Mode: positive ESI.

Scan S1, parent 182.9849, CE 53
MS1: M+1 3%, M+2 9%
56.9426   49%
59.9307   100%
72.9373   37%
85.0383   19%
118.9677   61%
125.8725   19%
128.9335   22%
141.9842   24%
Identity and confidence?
Reads as inorganic or metal-containing ion. Estimated probability 0.80. It comes off at 1065 s.

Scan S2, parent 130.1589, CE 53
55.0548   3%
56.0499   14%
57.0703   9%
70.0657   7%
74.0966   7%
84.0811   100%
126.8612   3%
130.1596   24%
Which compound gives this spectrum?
Ion formula probably C8H20N+. Some main peaks are unassigned, so the spectrum may be mixed. The spectrum may be mixed. It comes off at 1065 s.

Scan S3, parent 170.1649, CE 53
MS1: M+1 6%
72.0810   100% = C4H10N+ loss of C5H10N2
99.0920   75% = C5H11N2+ loss of C4H9N
100.9137   14%
142.1114   15%
170.1659   25% = C9H20N3+ precursor
Best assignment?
Ion C9H20N3+, likely [M+H]+ of C9H19N3; structure open. Estimated probability 0.70. It comes off at 1066 s.

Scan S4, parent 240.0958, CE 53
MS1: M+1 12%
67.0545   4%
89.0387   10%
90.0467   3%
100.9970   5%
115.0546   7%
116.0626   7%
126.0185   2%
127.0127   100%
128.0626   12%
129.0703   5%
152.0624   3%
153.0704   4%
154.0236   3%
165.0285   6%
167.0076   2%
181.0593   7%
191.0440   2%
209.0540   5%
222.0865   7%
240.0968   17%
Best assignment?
The ion is C13H17ClNO+. What was isolated is the M+2 isotope of that ion. It comes off at 1072 s.

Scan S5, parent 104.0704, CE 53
58.0656   72% = C3H8N+ loss of CH2O2
59.0733   10%
60.0812   100% = C3H10N+ loss of CO2
83.8984   2%
104.0709   6% = C4H10NO2+ precursor
Annotation?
Ion C4H10NO2+, likely [M+H]+ of C4H9NO2; structure open. Estimated probability 0.74. The spectrum may be mixed. It comes off at 1066 s.

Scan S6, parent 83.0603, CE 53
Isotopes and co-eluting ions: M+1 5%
55.0548   10%
56.0500   100% = C3H6N+ loss of HCN
57.0702   9%
57.4665   10%
64.6304   8%
69.4045   9%
77.6599   8%
Best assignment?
Ion C4H7N2+, likely [M+H]+ of C4H6N2; structure open. A better scan would help confirm this. Estimated probability 0.90. It comes off at 1068 s.
Possible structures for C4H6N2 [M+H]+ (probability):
  34% Fomepizole, Cc1cn[nH]c1
  6% 4-methylimidazole, Cc1cnc[nH]1
  60% not listed

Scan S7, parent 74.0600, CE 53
56.0500   100% = C3H6N+ loss of H2O
57.0339   49% = C3H5O+ loss of NH3
57.0704   67%
57.3357   6%
71.3340   6%
74.0603   87% = C3H8NO+ precursor
What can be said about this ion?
[M+H]+ of C3H7NO; best candidate, uncertain: Aminoacetone, CC(=O)CN. Estimated probability 0.50. The spectrum may be mixed. It comes off at 1069 s.
Possible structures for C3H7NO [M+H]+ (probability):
  50% Aminoacetone, CC(=O)CN
  50% not listed

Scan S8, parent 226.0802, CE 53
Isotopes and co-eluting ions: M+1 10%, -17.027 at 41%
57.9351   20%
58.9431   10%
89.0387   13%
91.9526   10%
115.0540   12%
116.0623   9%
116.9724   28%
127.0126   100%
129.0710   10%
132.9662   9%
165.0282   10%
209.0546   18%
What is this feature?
The ion is C12H15ClNO+. What was isolated is the M+2 isotope of that ion. It comes off at 1069 s.

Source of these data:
Organism: Rattus norvegicus
MS platform: Thermo Q Exactive Orbitrap
Health: control (group housed)
Dose: 15 mg/kg/day
Treatment: fluoxetine
Time: 3 weeks treatment
Material: serum
Run details: group: Control
Data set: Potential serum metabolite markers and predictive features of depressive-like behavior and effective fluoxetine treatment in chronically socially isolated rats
